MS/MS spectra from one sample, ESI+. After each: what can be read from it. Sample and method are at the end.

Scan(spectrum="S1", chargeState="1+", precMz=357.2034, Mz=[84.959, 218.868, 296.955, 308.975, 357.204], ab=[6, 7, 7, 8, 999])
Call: Best ion formula, uncertain: C20H30NaO4+. A better scan would help confirm this. tR 12.8 min. CE 32.

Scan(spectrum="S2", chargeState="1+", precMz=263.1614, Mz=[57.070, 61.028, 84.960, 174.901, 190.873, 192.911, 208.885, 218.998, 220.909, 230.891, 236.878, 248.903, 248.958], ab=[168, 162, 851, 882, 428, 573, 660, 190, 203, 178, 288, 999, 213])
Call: Likely inorganic or metal-containing ion. Estimated probability 0.80. The spectrum may be mixed. tR 12.8 min. CE 32.

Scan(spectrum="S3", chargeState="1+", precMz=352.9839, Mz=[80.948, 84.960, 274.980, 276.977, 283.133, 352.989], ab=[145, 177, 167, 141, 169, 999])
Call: Likely inorganic or metal-containing ion. Estimated probability 0.65. The spectrum may be mixed. tR 12.8 min. CE 32.

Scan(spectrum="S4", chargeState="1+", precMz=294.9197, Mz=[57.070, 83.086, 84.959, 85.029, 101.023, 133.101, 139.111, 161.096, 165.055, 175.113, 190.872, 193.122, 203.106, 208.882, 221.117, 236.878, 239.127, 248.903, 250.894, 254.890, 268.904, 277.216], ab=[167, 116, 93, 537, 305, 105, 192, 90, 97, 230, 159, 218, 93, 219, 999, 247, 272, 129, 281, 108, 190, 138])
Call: Likely inorganic or metal-containing ion. A better scan would help confirm this. Estimated probability 0.78. The spectrum may be mixed. tR 12.8 min. CE 32.

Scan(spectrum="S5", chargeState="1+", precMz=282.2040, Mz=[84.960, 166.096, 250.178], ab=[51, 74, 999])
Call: Losses from the precursor: CH4O to 250.178. No formula scored well. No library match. tR 12.8 min. CE 32.

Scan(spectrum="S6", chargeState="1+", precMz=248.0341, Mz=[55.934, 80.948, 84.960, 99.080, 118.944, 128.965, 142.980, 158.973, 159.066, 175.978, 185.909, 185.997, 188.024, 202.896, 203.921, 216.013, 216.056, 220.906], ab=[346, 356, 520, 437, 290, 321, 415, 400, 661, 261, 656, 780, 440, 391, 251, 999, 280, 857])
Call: Likely inorganic or metal-containing ion. Estimated probability 0.80. The spectrum may be mixed. tR 12.8 min. CE 32.

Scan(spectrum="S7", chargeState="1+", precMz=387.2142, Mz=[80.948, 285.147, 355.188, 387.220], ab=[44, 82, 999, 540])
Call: Losses from the precursor: CH4O to 355.188. No formula scored well. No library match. tR 12.8 min. CE 32.

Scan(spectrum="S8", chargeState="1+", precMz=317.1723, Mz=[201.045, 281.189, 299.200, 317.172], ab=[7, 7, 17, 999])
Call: Best ion formula, uncertain: C17H26NaO4+. A better scan would help confirm this. tR 12.8 min. CE 32.

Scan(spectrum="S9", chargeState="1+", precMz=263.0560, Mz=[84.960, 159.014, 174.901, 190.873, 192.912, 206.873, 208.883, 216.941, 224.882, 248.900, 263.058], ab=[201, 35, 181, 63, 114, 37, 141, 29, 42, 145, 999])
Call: Likely inorganic or metal-containing ion. Estimated probability 0.80. tR 12.7 min. CE 32.

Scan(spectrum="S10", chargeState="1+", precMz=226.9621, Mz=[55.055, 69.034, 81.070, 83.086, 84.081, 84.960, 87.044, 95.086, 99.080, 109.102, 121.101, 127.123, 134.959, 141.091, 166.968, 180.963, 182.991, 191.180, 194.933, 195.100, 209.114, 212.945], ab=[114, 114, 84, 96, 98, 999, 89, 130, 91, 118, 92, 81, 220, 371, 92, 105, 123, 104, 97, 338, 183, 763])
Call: No formula scored well. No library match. The spectrum may be mixed. tR 12.8 min. CE 32.

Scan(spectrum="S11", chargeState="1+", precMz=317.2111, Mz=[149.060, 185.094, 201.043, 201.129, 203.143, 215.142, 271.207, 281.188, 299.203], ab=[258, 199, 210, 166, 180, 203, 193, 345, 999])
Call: The ion is C20H29O3+. The spectrum may be mixed. tR 12.7 min. CE 32.

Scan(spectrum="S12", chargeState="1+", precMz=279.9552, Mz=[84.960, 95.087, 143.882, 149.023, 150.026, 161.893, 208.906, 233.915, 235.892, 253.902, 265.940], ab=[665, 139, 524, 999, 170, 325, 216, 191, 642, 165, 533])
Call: Likely inorganic or metal-containing ion. Estimated probability 0.80. tR 12.8 min. CE 32.

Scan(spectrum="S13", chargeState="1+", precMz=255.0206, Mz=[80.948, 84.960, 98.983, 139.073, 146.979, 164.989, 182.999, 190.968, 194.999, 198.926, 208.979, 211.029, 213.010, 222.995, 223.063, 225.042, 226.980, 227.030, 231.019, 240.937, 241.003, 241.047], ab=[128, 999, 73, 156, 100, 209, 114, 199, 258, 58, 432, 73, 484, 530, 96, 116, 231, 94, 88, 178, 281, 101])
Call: Probably not a sample metabolite as such: calcium adduct ion, CaC6H15O6S+. Estimated probability 0.57. The spectrum may be mixed. tR 12.8 min. CE 32.

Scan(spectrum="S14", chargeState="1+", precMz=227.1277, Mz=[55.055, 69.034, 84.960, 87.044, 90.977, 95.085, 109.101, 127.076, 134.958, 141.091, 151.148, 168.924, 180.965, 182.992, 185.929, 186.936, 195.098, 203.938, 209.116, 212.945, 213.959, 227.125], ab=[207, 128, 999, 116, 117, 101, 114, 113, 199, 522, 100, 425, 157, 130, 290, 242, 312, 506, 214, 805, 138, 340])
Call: The ion is C12H19O4+. A better scan would help confirm this. Some main peaks are unassigned, so the spectrum may be mixed. The spectrum may be mixed. tR 12.8 min. CE 32.

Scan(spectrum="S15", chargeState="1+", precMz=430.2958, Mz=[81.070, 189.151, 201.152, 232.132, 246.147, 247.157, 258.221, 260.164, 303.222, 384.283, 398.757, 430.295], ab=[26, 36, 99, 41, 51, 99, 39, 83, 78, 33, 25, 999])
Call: The ion is C26H40NO4+. tR 12.8 min. CE 32.

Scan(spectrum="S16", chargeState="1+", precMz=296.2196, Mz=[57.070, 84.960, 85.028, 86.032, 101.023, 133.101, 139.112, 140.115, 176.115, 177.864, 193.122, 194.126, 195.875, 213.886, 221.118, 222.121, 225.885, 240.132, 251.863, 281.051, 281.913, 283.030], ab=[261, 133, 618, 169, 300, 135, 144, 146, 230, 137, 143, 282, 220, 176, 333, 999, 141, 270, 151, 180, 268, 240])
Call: Likely inorganic or metal-containing ion. A better scan would help confirm this. Estimated probability 0.78. The spectrum may be mixed. tR 12.8 min. CE 32.

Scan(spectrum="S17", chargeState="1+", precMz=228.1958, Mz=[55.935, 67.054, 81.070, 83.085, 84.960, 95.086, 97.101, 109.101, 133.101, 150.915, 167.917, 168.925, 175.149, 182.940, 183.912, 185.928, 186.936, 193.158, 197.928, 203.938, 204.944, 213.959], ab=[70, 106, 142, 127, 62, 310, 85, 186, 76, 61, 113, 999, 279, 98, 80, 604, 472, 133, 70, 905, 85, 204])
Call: Best ion formula, uncertain: C13H26NO2+. The call may need more than this one scan. Some main peaks are unassigned, so the spectrum may be mixed. The spectrum may be mixed. tR 12.8 min. CE 32.

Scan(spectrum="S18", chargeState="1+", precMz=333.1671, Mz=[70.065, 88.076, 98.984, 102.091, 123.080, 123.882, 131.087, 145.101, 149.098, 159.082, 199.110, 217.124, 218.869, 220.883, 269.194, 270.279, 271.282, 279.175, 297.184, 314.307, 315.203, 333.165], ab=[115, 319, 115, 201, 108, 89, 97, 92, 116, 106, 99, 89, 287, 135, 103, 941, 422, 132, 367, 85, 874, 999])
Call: Low-mass fragments fit 123.080 C8H11O+, 102.091 C5H12NO+, 88.076 C4H10NO+, 70.065 C4H8N+. No formula scored well. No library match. The spectrum may be mixed. tR 12.8 min. CE 32.

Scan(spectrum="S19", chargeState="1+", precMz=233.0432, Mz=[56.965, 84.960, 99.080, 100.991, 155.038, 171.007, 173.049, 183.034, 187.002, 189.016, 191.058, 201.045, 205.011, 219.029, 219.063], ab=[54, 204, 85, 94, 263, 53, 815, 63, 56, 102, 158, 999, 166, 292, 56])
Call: No formula scored well. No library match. The spectrum may be mixed. tR 12.8 min. CE 32.

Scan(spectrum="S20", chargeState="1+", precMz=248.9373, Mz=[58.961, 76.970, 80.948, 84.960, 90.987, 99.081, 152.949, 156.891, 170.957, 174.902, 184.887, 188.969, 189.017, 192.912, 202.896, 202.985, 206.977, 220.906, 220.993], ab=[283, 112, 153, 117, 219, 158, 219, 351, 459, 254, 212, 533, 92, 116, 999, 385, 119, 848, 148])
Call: Likely inorganic or metal-containing ion. Estimated probability 0.80. The spectrum may be mixed. tR 12.8 min. CE 32.

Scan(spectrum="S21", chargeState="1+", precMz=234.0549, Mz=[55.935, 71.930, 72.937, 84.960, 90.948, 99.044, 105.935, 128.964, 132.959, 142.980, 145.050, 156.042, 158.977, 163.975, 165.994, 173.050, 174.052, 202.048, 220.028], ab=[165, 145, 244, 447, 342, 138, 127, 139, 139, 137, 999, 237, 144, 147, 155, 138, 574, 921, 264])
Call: Low-mass fragments fit 145.050 C6H9O4+, 99.044 C5H7O2+. No formula scored well. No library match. tR 12.8 min. CE 32.

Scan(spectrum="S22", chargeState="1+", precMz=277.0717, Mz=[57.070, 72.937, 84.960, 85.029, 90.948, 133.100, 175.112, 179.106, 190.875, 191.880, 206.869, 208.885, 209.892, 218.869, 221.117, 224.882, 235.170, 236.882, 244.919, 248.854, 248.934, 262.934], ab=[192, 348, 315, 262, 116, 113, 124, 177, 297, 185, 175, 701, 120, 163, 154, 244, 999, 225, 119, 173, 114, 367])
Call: Likely inorganic or metal-containing ion. Estimated probability 0.80. The spectrum may be mixed. tR 12.8 min. CE 32.

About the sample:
Organism or sample type: Homo sapiens
Acquired on: Thermo Q Exactive HF-X Orbitrap
Preparation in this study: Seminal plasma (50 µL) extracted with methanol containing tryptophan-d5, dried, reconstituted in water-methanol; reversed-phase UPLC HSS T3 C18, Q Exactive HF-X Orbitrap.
Clinical group: normal semen quality
Birth outcome: Not-live birth
Material: seminal plasma
Sample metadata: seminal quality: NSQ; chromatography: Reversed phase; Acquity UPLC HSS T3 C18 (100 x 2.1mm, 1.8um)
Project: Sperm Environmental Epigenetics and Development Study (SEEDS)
